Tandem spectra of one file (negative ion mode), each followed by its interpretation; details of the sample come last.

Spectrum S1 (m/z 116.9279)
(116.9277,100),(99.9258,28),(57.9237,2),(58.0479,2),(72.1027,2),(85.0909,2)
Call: Reads as inorganic or metal-containing ion. Observed at 28.1 min. CE 30.

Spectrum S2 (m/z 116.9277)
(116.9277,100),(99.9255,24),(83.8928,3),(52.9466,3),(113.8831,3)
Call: Reads as inorganic or metal-containing ion. Observed at 16.4 min. CE 30.

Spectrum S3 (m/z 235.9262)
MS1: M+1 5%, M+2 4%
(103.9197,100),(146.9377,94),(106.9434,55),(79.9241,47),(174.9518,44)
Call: Reads as inorganic or metal-containing ion. Observed at 19.7 min. CE 30.

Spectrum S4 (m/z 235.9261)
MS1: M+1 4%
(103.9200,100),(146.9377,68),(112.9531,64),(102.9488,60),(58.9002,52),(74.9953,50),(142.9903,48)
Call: Reads as inorganic or metal-containing ion. Observed at 22.7 min. CE 30.

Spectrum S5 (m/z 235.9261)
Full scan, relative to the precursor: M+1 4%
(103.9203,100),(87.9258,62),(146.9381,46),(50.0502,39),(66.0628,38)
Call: Reads as inorganic or metal-containing ion. Observed at 21.6 min. CE 30.

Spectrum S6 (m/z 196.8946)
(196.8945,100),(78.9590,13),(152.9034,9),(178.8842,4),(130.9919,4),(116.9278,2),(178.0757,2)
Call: Reads as inorganic or metal-containing ion. This scan alone may not settle the call. Observed at 9.6 min. CE 30.

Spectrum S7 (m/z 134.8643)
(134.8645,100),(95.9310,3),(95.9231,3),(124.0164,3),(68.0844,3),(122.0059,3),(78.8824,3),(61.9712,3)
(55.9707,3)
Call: Reads as inorganic or metal-containing ion. Observed at 15.8 min. CE 30.

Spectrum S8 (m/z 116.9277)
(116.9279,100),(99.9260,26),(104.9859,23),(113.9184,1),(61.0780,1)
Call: Reads as inorganic or metal-containing ion. Observed at 10.4 min. CE 30.

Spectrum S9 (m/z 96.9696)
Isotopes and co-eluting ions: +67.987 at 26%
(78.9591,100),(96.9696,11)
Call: Tentative composition CH2ClO3-. This scan alone may not settle the call. Observed at 27.1 min. CE 30.
Candidates for CH3ClO3 [M-H]-, with the chance of each: chloromethanetriol, OC(O)(O)Cl (0.24); other (0.76)
Peak formulas, by exact mass: 78.9591 CClO2- (H2O lost); 96.9696 CH2ClO3- precursor

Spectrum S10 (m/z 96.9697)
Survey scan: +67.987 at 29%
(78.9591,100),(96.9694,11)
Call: Composition CH2ClO3-; not identified further. This scan alone may not settle the call. Observed at 25.6 min. CE 30.
Candidates for CH3ClO3 [M-H]-, with the chance of each: chloromethanetriol, OC(O)(O)Cl (0.27); other (0.73)
Peak formulas, by exact mass: 78.9591 CClO2- (H2O lost); 96.9694 CH2ClO3- precursor

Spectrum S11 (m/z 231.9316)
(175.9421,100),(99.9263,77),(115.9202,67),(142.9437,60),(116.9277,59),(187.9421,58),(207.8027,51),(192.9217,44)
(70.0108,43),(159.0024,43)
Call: Reads as inorganic or metal-containing ion. Observed at 10.2 min. CE 30.

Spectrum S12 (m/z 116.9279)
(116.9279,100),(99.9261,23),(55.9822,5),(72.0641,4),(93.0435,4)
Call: Reads as inorganic or metal-containing ion. Observed at 20.3 min. CE 30.

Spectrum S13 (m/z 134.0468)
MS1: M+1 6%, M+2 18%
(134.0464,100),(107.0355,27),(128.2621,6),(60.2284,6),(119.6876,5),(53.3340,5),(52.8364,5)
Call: Composition C5H4N5-; not identified further. This scan alone may not settle the call. Observed at 13.3 min. CE 30.

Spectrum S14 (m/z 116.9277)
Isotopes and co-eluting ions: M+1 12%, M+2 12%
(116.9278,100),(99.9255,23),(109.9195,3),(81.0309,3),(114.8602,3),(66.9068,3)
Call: Reads as inorganic or metal-containing ion. Observed at 25.8 min. CE 30.

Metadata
Acquired on: Thermo Q Exactive HF hybrid Orbitrap
Sample metadata: run type: pooled QC; chromatography: HILIC; XBridge BEH Amide (100 x 2.1mm,2.5um); material: HEK cells
Project: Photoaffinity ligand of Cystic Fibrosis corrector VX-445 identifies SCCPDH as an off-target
